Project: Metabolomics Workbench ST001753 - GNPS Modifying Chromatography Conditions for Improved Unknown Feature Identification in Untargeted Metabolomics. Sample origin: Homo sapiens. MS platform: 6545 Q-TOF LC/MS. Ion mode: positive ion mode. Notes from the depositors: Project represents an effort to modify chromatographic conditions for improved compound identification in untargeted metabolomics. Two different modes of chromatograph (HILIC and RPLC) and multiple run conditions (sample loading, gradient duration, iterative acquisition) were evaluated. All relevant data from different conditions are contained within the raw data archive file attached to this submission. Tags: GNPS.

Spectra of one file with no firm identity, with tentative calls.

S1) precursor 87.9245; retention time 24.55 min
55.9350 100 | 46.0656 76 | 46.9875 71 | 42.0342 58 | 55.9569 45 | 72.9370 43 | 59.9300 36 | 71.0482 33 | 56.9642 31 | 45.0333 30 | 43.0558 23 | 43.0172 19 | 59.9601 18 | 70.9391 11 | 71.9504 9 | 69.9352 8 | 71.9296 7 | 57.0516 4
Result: Reads as inorganic or metal-containing ion. A better scan would help confirm this.

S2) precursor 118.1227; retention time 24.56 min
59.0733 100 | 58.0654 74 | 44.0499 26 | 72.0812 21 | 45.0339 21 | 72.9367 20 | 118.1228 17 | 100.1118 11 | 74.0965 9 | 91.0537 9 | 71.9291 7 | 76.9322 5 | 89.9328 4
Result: Likely N,N-Diethylethanolamine, CCN(CC)CCO (C6H15NO, [M+H]+).
Ranked candidates for C6H15NO [M+H]+: 0.78 N,N-Diethylethanolamine, CCN(CC)CCO | 0.22 none of these
Peak assignments: 44.0499 = C2H6N+ loss of C4H10O | 45.0339 = C2H5O+ loss of C4H11N | 58.0654 = C3H8N+ loss of C3H8O | 72.0812 = C4H10N+ loss of C2H6O | 74.0965 = C4H12N+ loss of C2H4O | 100.1118 = C6H14N+ loss of H2O | 118.1228 = precursor

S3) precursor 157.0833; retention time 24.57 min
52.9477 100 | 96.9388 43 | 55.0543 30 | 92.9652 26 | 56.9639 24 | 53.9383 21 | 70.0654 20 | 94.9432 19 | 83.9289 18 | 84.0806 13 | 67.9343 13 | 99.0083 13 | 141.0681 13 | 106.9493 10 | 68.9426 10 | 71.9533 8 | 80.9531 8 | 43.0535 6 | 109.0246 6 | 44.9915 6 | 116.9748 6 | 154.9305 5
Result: Small ions: 84.0806 C5H10N+, 43.0535 C3H7+. No confident formula. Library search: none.

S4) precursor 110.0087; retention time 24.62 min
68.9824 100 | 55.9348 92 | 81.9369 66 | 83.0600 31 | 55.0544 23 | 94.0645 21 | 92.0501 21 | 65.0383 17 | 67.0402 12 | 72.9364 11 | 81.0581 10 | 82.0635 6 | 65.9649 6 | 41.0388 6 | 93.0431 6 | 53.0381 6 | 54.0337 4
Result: Reads as inorganic or metal-containing ion.

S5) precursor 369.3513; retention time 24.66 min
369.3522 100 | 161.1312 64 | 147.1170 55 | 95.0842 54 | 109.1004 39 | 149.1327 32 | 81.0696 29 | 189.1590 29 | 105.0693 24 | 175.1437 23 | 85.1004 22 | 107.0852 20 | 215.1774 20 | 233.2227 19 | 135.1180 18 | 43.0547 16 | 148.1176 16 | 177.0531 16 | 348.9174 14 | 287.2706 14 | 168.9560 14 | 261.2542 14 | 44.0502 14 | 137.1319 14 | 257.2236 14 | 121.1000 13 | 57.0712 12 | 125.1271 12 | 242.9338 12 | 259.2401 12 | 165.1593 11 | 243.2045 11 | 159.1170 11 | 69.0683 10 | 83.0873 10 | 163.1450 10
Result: The ion is C27H45+.

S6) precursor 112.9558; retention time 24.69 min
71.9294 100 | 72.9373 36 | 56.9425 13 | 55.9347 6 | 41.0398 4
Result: Reads as inorganic or metal-containing ion.

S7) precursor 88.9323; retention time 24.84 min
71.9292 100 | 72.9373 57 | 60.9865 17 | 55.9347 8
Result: Reads as inorganic or metal-containing ion.

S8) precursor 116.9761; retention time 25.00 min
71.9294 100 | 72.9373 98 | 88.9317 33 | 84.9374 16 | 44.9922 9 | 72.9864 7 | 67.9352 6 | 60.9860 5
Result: Reads as inorganic or metal-containing ion.
